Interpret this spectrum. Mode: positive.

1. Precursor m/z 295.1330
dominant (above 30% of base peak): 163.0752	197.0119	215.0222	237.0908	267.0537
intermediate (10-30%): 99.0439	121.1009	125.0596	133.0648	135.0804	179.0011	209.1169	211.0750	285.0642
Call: Ion formula C19H19O3+; adduct and structure open. A better scan would help confirm this. Elutes at 3.5 min.

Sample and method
Source given for the study: environmental samples
MS platform: Q Exactive
Preparation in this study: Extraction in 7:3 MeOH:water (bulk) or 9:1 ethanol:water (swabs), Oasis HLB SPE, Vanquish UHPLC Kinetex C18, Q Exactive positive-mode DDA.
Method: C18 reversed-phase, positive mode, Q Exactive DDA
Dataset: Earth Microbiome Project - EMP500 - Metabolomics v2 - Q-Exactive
